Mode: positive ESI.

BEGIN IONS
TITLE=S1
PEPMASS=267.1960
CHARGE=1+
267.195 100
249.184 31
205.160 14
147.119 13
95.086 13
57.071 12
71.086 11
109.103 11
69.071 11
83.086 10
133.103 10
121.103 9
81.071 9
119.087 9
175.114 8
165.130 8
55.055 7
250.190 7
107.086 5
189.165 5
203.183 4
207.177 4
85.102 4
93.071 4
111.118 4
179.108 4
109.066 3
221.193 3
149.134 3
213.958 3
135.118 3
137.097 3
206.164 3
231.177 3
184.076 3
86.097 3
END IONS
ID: C16H27O3+; most likely C16H26O3 as [M+H]+. No structure assigned. (p = 0.74). RT 250 s.
Annotated peaks: 267.195 C16H27O3+ precursor; 249.184 C16H25O2+ (H2O lost); 205.160 C14H21O+ (C2H6O2 lost); 189.165 C14H21+ (C2H6O3 lost); 149.134 C11H17+ (C5H10O3 lost); 111.118 C8H15+ (C8H12O3 lost); 109.066 C7H9O+ (C9H18O2 lost); 107.086 C8H11+ (C8H16O3 lost); 95.086 C7H11+ (C9H16O3 lost); 93.071 C7H9+ (C9H18O3 lost); 85.102 C6H13+ (C10H14O3 lost); 83.086 C6H11+ (C10H16O3 lost); 81.071 C6H9+ (C10H18O3 lost); 71.086 C5H11+ (C11H16O3 lost); 69.071 C5H9+ (C11H18O3 lost); 57.071 C4H9+; 55.055 C4H7+
Possible structures for C16H26O3 [M+H]+ (probability): 3,4-Dimethyl-5-pentyl-2-furanpentanoic acid, CCCCCc1oc(CCCCC(=O)O)c(C)c1C: 20%; 3,4-Dimethyl-5-propyl-2-furanheptanoic acid, CCCc1oc(CCCCCCC(=O)O)c(C)c1C: 9%; 5-Hexyl-2-furanhexanoic acid, CCCCCCc1ccc(CCCCCC(=O)O)o1: 3%; not listed: 68%

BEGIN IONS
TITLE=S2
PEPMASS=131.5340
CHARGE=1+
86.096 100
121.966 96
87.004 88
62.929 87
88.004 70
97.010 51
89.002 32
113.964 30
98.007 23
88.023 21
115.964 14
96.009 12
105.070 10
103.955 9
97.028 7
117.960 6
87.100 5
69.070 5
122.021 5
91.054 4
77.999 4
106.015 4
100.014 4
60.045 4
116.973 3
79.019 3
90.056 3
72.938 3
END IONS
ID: Formula: undetermined. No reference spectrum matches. RT 226 s.

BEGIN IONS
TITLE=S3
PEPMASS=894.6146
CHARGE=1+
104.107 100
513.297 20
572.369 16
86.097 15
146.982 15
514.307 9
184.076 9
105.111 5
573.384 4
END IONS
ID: Fragments with one fitting formula: 104.107 C5H14NO+, 86.097 C5H12N+. Formula: undetermined. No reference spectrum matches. RT 262 s.

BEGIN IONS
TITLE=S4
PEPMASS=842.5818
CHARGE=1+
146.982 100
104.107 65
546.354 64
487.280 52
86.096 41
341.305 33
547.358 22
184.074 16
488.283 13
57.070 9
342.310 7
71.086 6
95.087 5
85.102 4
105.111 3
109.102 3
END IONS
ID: Fragments with one fitting formula: 104.107 C5H14NO+, 86.096 C5H12N+, 71.086 C5H11+, 57.070 C4H9+. Formula: undetermined. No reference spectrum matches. RT 250 s.

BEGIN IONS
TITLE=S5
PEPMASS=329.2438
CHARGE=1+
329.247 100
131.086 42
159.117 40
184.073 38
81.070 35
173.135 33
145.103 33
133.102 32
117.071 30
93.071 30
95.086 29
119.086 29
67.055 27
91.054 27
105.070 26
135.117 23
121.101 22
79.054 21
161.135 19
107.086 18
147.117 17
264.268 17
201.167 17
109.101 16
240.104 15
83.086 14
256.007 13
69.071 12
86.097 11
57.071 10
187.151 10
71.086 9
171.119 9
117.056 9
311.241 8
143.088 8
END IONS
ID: Fragments with one fitting formula: 147.117 C11H15+, 135.117 C10H15+, 133.102 C10H13+, 121.101 C9H13+, 119.086 C9H11+, 109.101 C8H13+, 107.086 C8H11+, 105.070 C8H9+, 95.086 C7H11+, 93.071 C7H9+, 91.054 C7H7+, 86.097 C5H12N+, 83.086 C6H11+, 81.070 C6H9+, 79.054 C6H7+, 71.086 C5H11+, 69.071 C5H9+, 67.055 C5H7+, 57.071 C4H9+. Formula: undetermined. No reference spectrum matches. RT 245 s.

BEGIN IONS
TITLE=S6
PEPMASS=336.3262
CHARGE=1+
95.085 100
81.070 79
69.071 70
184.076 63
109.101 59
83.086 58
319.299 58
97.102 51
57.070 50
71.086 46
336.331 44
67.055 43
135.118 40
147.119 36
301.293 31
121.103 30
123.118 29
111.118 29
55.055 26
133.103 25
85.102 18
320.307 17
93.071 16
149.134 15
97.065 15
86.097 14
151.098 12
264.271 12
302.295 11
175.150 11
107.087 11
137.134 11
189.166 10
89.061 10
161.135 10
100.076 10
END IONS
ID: Losses from the precursor: NH3 to 319.299. Formula candidates: C22H42NO+ 0.91. Top candidate: [M+H]+ of C22H41NO. If C22H42NO+: fragment formulas: 319.299 C22H39O+, 111.118 C8H15+, 109.101 C8H13+, 107.087 C8H11+, 100.076 C5H10NO+, 97.102 C7H13+, 97.065 C6H9O+, 95.085 C7H11+, 93.071 C7H9+, 86.097 C5H12N+, 85.102 C6H13+, 83.086 C6H11+, 81.070 C6H9+, 71.086 C5H11+, 69.071 C5H9+, 67.055 C5H7+, 57.070 C4H9+, 55.055 C4H7+. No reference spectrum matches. RT 276 s.

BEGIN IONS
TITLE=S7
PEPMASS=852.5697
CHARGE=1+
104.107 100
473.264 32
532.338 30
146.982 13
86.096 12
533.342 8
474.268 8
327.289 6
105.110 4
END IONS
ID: Fragments with one fitting formula: 104.107 C5H14NO+, 86.096 C5H12N+. Formula: undetermined. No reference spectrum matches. RT 239 s.

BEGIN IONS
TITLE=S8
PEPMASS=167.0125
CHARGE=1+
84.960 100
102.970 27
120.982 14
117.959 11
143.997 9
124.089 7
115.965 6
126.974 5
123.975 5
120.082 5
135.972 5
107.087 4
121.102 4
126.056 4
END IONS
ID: Reads as inorganic or metal-containing ion. (p = 0.80). RT 267 s.

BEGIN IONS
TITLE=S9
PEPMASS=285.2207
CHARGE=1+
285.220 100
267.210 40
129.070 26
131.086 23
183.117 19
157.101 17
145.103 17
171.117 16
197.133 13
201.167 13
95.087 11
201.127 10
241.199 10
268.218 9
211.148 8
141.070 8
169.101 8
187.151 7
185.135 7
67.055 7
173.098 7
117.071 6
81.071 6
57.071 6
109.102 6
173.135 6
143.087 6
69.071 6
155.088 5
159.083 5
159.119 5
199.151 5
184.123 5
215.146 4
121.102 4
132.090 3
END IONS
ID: A weak lead: FA 20:5, C20H30O2, [M+H-H2O]+. (p = 0.61). RT 286 s.
Annotated peaks: 285.220 C20H29O+ precursor; 268.218 C20H28+•; 267.210 C20H27+ (H2O lost); 211.148 C16H19+ (C4H10O lost); 201.127 C14H17O+ (C6H12 lost); 197.133 C15H17+ (C5H12O lost); 183.117 C14H15+ (C6H14O lost); 171.117 C13H15+ (C7H14O lost); 169.101 C13H13+ (C7H16O lost); 157.101 C12H13+ (C8H16O lost); 141.070 C11H9+ (C9H20O lost); 131.086 C10H11+ (C10H18O lost); 129.070 C10H9+ (C10H20O lost); 95.087 C7H11+ (C13H18O lost); 81.071 C6H9+; 69.071 C5H9+; 67.055 C5H7+; 57.071 C4H9+

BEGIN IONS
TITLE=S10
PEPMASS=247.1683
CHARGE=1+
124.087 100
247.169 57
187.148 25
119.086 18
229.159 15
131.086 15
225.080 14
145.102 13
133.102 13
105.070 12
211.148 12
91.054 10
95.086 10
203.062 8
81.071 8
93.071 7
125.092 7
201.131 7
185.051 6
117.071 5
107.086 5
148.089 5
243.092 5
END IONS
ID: Ion formula C16H23O2+; adduct and structure open. (p = 1.00). RT 239 s.
Annotated peaks: 247.169 C16H23O2+ precursor; 229.159 C16H21O+ (H2O lost); 211.148 C16H19+ (2 H2O lost); 187.148 C14H19+ (C2H4O2 lost); 145.102 C11H13+ (C5H10O2 lost); 133.102 C10H13+ (C6H10O2 lost); 131.086 C10H11+ (C6H12O2 lost); 119.086 C9H11+ (C7H12O2 lost); 107.086 C8H11+ (C8H12O2 lost); 105.070 C8H9+ (C8H14O2 lost); 95.086 C7H11+ (C9H12O2 lost); 93.071 C7H9+ (C9H14O2 lost); 91.054 C7H7+ (C9H16O2 lost); 81.071 C6H9+ (C10H14O2 lost)

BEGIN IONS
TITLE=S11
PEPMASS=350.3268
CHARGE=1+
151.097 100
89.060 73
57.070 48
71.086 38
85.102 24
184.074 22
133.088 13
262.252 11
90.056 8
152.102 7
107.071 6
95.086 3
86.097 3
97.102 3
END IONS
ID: Tentatively 2-[2-(2-tridecoxyethoxy)ethoxy]ethanol, CCCCCCCCCCCCCOCCOCCOCCO or a related isomer (C19H40O4, [M+NH4]+). Likely class: Organooxygen compounds. (p = 0.57). RT 279 s.
Annotated peaks: 262.252 C18H32N+ (CH12O4 lost); 151.097 C6H15O4+ (C13H29N lost); 107.071 C4H11O3+; 85.102 C6H13+; 71.086 C5H11+; 57.070 C4H9+
Possible structures for C19H40O4 [M+NH4]+ (probability): 2-[2-(2-tridecoxyethoxy)ethoxy]ethanol, CCCCCCCCCCCCCOCCOCCOCCO: 57%; 2-[2-[2-(11-methyldodecoxy)ethoxy]ethoxy]ethanol, CC(C)CCCCCCCCCCOCCOCCOCCO: 7%; not listed: 36%

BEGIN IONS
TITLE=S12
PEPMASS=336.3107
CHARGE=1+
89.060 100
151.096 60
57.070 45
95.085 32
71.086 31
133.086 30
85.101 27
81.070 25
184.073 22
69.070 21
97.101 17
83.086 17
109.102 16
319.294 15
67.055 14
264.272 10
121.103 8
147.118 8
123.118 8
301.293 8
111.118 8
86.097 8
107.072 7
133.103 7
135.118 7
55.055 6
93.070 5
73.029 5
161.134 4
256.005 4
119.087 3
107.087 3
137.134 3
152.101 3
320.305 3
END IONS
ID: [M+NH4]+ of C18H38O4; probably Triethylene Glycol Monododecyl Ether, CCCCCCCCCCCCOCCOCCOCCO or a near isomer. (p = 0.74). RT 273 s.
Annotated peaks: 151.096 C6H15O4+ (C12H27N lost); 135.118 C10H15+; 97.101 C7H13+; 95.085 C7H11+; 93.070 C7H9+; 85.101 C6H13+; 83.086 C6H11+; 81.070 C6H9+; 73.029 C3H5O2+; 71.086 C5H11+; 69.070 C5H9+; 67.055 C5H7+; 57.070 C4H9+; 55.055 C4H7+
Possible structures for C18H38O4 [M+NH4]+ (probability): Triethylene Glycol Monododecyl Ether, CCCCCCCCCCCCOCCOCCOCCO: 74%; 2-[2-[2-(10-methylundecoxy)ethoxy]ethoxy]ethanol, CC(C)CCCCCCCCCOCCOCCOCCO: 3%; not listed: 23%

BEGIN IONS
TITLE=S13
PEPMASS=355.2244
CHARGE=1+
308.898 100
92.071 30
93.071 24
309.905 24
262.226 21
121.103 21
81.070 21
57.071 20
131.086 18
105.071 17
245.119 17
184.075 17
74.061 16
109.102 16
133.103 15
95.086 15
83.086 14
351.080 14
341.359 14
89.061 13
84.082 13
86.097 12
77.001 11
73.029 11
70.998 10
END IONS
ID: Fragments with one fitting formula: 131.086 C10H11+, 105.071 C8H9+, 95.086 C7H11+, 93.071 C7H9+, 92.071 C3H10NO2+, 89.061 C4H9O2+, 86.097 C5H12N+, 84.082 C5H10N+, 83.086 C6H11+, 81.070 C6H9+, 74.061 C3H8NO+, 73.029 C3H5O2+, 57.071 C4H9+. Formula: undetermined. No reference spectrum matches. RT 266 s.

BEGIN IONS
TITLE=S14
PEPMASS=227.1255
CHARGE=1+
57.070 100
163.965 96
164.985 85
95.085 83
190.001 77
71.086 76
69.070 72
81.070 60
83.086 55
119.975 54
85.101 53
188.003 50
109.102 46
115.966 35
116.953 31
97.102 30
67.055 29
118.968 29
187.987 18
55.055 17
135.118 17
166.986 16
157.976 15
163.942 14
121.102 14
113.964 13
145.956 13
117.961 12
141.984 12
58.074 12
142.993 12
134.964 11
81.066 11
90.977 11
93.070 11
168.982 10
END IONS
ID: Best ion formula, uncertain: C10H20NaO4+. The call may need more than this one scan. RT 280 s.

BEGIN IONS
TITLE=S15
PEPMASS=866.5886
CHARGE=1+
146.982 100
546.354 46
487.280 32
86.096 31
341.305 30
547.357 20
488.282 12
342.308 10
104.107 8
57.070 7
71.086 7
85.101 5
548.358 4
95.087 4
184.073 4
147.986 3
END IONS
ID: A weak lead: PC 38:3;O2, C46H86NO10P, [M+Na]+. (p = 0.64). RT 246 s.
Annotated peaks: 341.305 C21H41O3+; 146.982 C2H5NaO4P+; 104.107 C5H14NO+; 95.087 C7H11+; 86.096 C5H12N+; 85.101 C6H13+; 71.086 C5H11+; 57.070 C4H9+

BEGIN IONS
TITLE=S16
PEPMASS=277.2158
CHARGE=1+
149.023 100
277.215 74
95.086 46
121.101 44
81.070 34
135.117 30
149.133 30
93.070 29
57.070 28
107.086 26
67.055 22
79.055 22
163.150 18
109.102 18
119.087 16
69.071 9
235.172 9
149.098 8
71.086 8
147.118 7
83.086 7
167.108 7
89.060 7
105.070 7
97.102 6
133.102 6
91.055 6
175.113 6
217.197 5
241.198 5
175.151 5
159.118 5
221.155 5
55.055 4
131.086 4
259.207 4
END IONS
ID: Ion formula C18H29O2+; adduct and structure open. (p = 1.00). RT 272 s.
Annotated peaks: 277.215 C18H29O2+ precursor; 259.207 C18H27O+ (H2O lost); 175.113 C12H15O+ (C6H14O lost); 167.108 C10H15O2+ (C8H14 lost); 149.133 C11H17+ (C7H12O2 lost); 135.117 C10H15+ (C8H14O2 lost); 133.102 C10H13+ (C8H16O2 lost); 131.086 C10H11+ (C8H18O2 lost); 121.101 C9H13+ (C9H16O2 lost); 119.087 C9H11+ (C9H18O2 lost); 109.102 C8H13+ (C10H16O2 lost); 107.086 C8H11+ (C10H18O2 lost); 105.070 C8H9+ (C10H20O2 lost); 97.102 C7H13+ (C11H16O2 lost); 95.086 C7H11+ (C11H18O2 lost); 93.070 C7H9+ (C11H20O2 lost); 91.055 C7H7+ (C11H22O2 lost); 83.086 C6H11+ (C12H18O2 lost); 81.070 C6H9+ (C12H20O2 lost); 79.055 C6H7+ (C12H22O2 lost); 71.086 C5H11+; 69.071 C5H9+; 67.055 C5H7+; 57.070 C4H9+; 55.055 C4H7+

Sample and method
Species: Mus musculus
Acquired on: Q-Exactive
Preparation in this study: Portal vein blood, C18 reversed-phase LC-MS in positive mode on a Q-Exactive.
Run details: treatment: air (control); material: portal vein blood; genotype: LDLR knockout; medium: high-fat diet; method: C18 reversed-phase, positive mode, Q-Exactive; time: 6 weeks; latitude and longitude as deposited: 32.84 N, 117.26 W
Data set: Mouse Blood Metabolites
Repository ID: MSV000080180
